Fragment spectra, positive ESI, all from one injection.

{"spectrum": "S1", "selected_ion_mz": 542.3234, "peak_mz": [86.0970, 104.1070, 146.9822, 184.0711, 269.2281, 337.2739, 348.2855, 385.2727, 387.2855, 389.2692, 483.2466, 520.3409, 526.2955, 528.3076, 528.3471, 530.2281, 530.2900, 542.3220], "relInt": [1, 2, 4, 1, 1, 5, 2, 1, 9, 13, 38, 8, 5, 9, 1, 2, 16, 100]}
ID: Ion formula probably C28H49NO7P+. It comes off at 1.4 min.

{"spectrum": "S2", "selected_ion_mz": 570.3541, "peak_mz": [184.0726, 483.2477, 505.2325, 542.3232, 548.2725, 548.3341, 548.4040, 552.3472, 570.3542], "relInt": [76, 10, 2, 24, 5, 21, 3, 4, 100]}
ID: Probably LPC 22:5, C30H52NO7P, as [M+H]+. It comes off at 1.4 min.
Peaks: 542.3232 = C28H49NO7P+ (loss of C2H4); 552.3472 = C30H51NO6P+ (loss of H2O); 570.3542 = C30H53NO7P+ precursor

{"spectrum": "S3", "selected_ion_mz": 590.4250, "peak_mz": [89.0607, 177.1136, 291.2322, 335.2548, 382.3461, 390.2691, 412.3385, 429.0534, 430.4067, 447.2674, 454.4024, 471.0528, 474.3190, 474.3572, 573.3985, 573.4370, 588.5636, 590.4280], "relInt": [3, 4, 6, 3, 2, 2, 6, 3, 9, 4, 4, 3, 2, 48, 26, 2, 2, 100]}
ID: Ion formula probably C31H60NO9+. A better scan would help confirm this. It comes off at 1.4 min.
Peaks: 291.2322 = C19H31O2+; 430.4067 = C29H52NO+; 474.3572 = C29H48NO4+; 573.3985 = C31H57O9+ (loss of NH3); 590.4280 = C31H60NO9+ precursor

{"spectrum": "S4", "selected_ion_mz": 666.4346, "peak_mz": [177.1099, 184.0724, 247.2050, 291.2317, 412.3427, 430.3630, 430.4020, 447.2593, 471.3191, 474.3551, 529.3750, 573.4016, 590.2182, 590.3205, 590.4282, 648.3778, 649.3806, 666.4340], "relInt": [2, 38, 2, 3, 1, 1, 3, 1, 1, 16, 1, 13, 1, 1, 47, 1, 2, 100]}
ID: Ion formula probably C33H65NO10P+. It comes off at 1.4 min.

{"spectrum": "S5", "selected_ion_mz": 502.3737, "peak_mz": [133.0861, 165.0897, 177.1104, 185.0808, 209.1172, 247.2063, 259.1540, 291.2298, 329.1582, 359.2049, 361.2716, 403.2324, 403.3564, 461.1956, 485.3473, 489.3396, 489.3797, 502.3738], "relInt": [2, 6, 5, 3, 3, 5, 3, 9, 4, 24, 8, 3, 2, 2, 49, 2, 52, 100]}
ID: The ion is C27H52NO7+. A better scan would help confirm this. It comes off at 1.5 min.

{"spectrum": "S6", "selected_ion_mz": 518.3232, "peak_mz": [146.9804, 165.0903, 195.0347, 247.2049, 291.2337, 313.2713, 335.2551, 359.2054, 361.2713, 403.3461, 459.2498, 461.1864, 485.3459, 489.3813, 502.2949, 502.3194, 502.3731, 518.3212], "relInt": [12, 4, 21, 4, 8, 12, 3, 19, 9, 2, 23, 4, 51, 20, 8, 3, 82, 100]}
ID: The ion is C24H50NNaO7P+. It comes off at 1.5 min.

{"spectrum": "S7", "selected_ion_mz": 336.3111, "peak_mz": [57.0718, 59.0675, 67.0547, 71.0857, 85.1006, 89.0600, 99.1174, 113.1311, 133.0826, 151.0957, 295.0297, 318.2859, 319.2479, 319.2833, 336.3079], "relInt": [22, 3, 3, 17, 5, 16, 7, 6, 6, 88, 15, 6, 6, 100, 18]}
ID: [M+NH4]+ of C18H38O4; a weak lead is Triethylene Glycol Monododecyl Ether, CCCCCCCCCCCCOCCOCCOCCO or something close to it. Likely class: Organooxygen compounds. It comes off at 1.6 min.
Peaks: 71.0857 = C5H11+; 85.1006 = C6H13+; 99.1174 = C7H15+; 151.0957 = C6H15O4+; 319.2833 = C18H39O4+ (loss of NH3); 336.3079 = C18H42NO4+ precursor
Candidates for C18H38O4 [M+NH4]+, with the chance of each: Triethylene Glycol Monododecyl Ether, CCCCCCCCCCCCOCCOCCOCCO, p=64%; 2-[2-[2-(10-methylundecoxy)ethoxy]ethoxy]ethanol, CC(C)CCCCCCCCCOCCOCCOCCO, p=7%; 2-[2-[2-(3-methylundecoxy)ethoxy]ethoxy]ethanol, CCCCCCCCC(C)CCOCCOCCOCCO, p=4%; 2-[2-[2-(9-methylundecoxy)ethoxy]ethoxy]ethanol, CCC(C)CCCCCCCCOCCOCCOCCO, p=4%; other, p=21%

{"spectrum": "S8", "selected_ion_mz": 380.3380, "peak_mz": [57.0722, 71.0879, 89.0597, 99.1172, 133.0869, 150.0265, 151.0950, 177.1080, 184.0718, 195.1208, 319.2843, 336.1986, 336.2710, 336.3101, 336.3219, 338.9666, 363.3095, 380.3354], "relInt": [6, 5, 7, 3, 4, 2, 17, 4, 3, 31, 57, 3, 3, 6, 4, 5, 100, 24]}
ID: Likely 3,6,9,12-Tetraoxatetracosan-1-ol, CCCCCCCCCCCCOCCOCCOCCOCCO or a close isomer (C20H42O5, [M+NH4]+). Likely class: Organooxygen compounds. A better scan would help confirm this. It comes off at 1.6 min.
Peaks: 319.2843 = C18H39O4+ (loss of C2H7NO); 363.3095 = C20H43O5+ (loss of NH3); 380.3354 = C20H46NO5+ precursor
Candidates for C20H42O5 [M+NH4]+, with the chance of each: 3,6,9,12-Tetraoxatetracosan-1-ol, CCCCCCCCCCCCOCCOCCOCCOCCO, p=72%; 2-[2-[2-[2-(3-methylundecoxy)ethoxy]ethoxy]ethoxy]ethanol, CCCCCCCCC(C)CCOCCOCCOCCOCCO, p=3%; other, p=25%

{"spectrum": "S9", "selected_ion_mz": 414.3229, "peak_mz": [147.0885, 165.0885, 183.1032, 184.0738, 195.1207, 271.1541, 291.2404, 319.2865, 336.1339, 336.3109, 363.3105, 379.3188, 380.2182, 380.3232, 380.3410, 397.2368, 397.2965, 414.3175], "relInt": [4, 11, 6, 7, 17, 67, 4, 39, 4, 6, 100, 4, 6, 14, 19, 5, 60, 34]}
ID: Formula candidates: C23H44NO5+ (56% of fragment height). Assuming C23H44NO5+: assigned ions: 397.2965 C23H41O5+, 271.1541 C14H23O5+. Neutral losses: NH3 to 397.2965. It comes off at 1.6 min.

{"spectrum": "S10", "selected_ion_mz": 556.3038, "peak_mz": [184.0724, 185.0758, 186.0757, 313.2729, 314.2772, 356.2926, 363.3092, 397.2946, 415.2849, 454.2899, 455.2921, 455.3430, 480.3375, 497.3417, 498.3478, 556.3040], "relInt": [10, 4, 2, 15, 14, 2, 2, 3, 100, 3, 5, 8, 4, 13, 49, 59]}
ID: Ion formula probably C28H47NO8P+. A better scan would help confirm this. It comes off at 1.6 min.
Peaks: 313.2729 = C19H37O3+; 415.2849 = C26H39O4+; 455.2921 = C25H44O5P+; 556.3040 = C28H47NO8P+ precursor

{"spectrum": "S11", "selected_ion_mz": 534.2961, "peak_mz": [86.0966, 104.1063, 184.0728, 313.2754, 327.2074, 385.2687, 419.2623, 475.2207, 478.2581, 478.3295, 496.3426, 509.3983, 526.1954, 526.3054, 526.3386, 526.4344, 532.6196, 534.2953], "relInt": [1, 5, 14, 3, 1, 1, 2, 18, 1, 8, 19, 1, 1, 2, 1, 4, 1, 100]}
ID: The ion is C24H50KNO7P+. Likely class: Glycerophospholipids. Another ion of the same compound would help confirm this. It comes off at 1.6 min.
Peaks: 86.0966 = C5H12N+; 104.1063 = C5H14NO+; 313.2754 = C19H37O3+; 475.2207 = C21H41KO7P+ (loss of C3H9N); 478.3295 = C24H49NO6P+ (loss of HKO); 534.2953 = C24H50KNO7P+ precursor

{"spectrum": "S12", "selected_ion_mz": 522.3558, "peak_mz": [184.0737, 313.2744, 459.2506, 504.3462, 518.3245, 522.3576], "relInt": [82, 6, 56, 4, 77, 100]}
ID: The ion is C26H53NO7P+. It comes off at 1.7 min.

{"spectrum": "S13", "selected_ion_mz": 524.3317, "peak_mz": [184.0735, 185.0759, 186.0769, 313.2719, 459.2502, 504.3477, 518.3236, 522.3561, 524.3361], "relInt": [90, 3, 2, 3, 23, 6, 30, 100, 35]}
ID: C25H51NO8P+; most likely C25H50NO8P as [M+H]+. No structure assigned. Some main peaks are unassigned, so the spectrum may be mixed. It comes off at 1.7 min.

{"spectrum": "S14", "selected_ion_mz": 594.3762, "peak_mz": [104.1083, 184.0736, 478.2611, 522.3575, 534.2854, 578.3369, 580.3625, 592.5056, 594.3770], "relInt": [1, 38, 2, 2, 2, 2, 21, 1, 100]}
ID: A weak lead: PC 21:1;O, C29H56NO9P, [M+H]+. It comes off at 1.7 min.
Peaks: 522.3575 = C26H53NO7P+ (loss of C3H4O2); 580.3625 = C28H55NO9P+ (loss of CH2); 594.3770 = C29H57NO9P+ precursor

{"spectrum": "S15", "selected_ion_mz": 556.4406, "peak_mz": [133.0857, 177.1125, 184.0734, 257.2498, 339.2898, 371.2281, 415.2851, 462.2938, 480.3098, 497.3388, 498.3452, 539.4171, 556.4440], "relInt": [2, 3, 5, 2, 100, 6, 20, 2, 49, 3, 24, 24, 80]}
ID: The ion is C28H62NO9+. A better scan would help confirm this. Some main peaks are unassigned, so the spectrum may be mixed. It comes off at 1.7 min.

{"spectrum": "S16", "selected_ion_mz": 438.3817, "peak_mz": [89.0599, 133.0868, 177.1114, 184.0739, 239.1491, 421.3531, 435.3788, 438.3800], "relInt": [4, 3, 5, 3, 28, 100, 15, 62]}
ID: Ion formula probably C23H52NO6+. A better scan would help confirm this. It comes off at 1.8 min.
Peaks: 239.1491 = C10H23O6+; 421.3531 = C23H49O6+ (loss of NH3); 438.3800 = C23H52NO6+ precursor
Candidates for C23H48O6 [M+NH4]+, with the chance of each: 2-[2-[2-[2-(2-tridecoxyethoxy)ethoxy]ethoxy]ethoxy]ethanol, CCCCCCCCCCCCCOCCOCCOCCOCCOCCO, p=19%; other, p=81%

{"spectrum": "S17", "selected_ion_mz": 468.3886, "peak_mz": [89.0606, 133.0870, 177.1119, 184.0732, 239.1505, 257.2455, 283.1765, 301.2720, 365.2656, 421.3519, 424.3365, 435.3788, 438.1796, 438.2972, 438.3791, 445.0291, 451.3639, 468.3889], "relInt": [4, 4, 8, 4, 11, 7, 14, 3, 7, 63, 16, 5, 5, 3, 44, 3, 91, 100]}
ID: [M+NH4]+ of C24H50O7; a weak lead is Hexaethylene glycol monododecyl ether, CCCCCCCCCCCCOCCOCCOCCOCCOCCOCCO or something close to it. Likely class: Organooxygen compounds. It comes off at 1.8 min.
Peaks: 283.1765 = C12H27O7+; 421.3519 = C23H49O6+ (loss of CH5NO); 451.3639 = C24H51O7+ (loss of NH3); 468.3889 = C24H54NO7+ precursor
Candidates for C24H50O7 [M+NH4]+, with the chance of each: Hexaethylene glycol monododecyl ether, CCCCCCCCCCCCOCCOCCOCCOCCOCCOCCO, p=54%; other, p=46%

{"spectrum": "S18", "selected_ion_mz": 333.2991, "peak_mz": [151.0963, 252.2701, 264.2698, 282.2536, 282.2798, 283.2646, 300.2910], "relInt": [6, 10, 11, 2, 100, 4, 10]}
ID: The ion is C19H41O4+. A better scan would help confirm this. Some main peaks are unassigned, so the spectrum may be mixed. It comes off at 1.8 min.

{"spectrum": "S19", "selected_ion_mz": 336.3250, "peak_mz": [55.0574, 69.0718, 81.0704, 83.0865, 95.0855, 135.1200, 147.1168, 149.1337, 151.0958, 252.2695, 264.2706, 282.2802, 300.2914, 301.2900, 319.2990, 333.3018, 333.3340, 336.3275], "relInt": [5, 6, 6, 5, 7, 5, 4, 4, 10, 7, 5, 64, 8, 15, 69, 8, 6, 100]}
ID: Ion formula probably C22H42NO+. It comes off at 1.9 min.
Peaks: 81.0704 = C6H9+; 83.0865 = C6H11+; 95.0855 = C7H11+; 147.1168 = C11H15+; 252.2695 = C17H34N+ (loss of C5H8O); 282.2802 = C18H36NO+ (loss of C4H6); 301.2900 = C22H37+ (loss of H2O + NH3); 319.2990 = C22H39O+ (loss of NH3); 336.3275 = C22H42NO+ precursor

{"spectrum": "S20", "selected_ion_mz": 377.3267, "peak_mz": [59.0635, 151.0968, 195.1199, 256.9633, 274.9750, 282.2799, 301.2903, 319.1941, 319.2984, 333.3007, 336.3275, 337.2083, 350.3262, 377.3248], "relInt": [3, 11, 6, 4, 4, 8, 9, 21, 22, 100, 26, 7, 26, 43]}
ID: Ion formula probably C21H45O5+. Possibly formed in the source. It comes off at 1.9 min.
Peaks: 151.0968 = C6H15O4+; 333.3007 = C19H41O4+ (loss of C2H4O); 377.3248 = C21H45O5+ precursor

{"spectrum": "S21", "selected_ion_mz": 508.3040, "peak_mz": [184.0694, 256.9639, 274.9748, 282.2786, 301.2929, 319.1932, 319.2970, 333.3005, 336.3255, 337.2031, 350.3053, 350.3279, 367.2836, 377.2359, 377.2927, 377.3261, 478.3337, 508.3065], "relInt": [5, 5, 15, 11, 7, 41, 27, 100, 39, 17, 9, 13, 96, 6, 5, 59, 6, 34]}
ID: Ion formula probably C24H47NO8P+. Likely class: Glycerophospholipids. It comes off at 1.9 min.
Peaks: 282.2786 = C18H36NO+; 333.3005 = C19H41O4+; 336.3255 = C22H42NO+; 350.3053 = C22H40NO2+; 367.2836 = C22H39O4+; 377.3261 = C21H45O5+; 508.3065 = C24H47NO8P+ precursor

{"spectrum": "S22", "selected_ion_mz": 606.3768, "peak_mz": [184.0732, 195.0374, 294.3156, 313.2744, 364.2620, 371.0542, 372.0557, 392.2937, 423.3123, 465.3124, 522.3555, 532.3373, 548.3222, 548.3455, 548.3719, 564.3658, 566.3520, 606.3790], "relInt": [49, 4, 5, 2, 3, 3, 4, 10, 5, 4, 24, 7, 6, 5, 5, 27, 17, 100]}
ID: Ion formula probably C30H57NO9P+. It comes off at 1.9 min.
Peaks: 294.3156 = C20H40N+; 313.2744 = C19H37O3+; 364.2620 = C18H39NO4P+; 423.3123 = C25H43O5+; 465.3124 = C27H46O4P+; 522.3555 = C26H53NO7P+ (loss of C4H4O2); 532.3373 = C27H51NO7P+ (loss of C3H6O2); 548.3719 = C28H55NO7P+ (loss of C2H2O2); 564.3658 = C28H55NO8P+ (loss of C2H2O); 606.3790 = C30H57NO9P+ precursor

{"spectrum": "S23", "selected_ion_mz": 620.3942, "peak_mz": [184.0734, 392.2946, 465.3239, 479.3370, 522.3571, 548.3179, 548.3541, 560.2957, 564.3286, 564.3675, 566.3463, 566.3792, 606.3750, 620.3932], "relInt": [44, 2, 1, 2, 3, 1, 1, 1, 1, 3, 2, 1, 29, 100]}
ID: Ion formula probably C31H59NO9P+. It comes off at 1.9 min.
Peaks: 392.2946 = C20H43NO4P+; 479.3370 = C28H47O6+; 522.3571 = C26H53NO7P+ (loss of C5H6O2); 564.3675 = C28H55NO8P+ (loss of C3H4O); 566.3463 = C27H53NO9P+ (loss of C4H6); 606.3750 = C30H57NO9P+ (loss of CH2); 620.3932 = C31H59NO9P+ precursor

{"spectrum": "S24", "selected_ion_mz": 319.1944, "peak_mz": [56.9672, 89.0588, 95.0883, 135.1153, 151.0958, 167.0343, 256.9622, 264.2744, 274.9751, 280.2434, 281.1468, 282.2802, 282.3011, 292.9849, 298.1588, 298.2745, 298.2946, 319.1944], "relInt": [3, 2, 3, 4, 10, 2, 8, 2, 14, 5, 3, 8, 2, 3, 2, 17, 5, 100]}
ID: By mass alone: 89.0588 C4H9O2+. It comes off at 1.9 min.

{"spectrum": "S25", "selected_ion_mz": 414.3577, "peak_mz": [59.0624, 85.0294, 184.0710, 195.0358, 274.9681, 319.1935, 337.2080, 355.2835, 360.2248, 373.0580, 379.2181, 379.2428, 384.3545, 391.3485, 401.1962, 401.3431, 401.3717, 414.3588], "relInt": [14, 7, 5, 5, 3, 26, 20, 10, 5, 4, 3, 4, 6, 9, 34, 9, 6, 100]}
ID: Ion formula probably C24H48NO4+. It comes off at 2.0 min.

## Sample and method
Organism: Rattus norvegicus
Preparation in this study: Lipid extraction from supraspinatus muscle.
Setting: left shoulder
Material: supraspinatus muscle
Health: rotator cuff tear
Time: 30 days after surgery
Project: Metabolomics Workbench ST000666 - GNPS - Rat Rotator Cuff Lipidomics
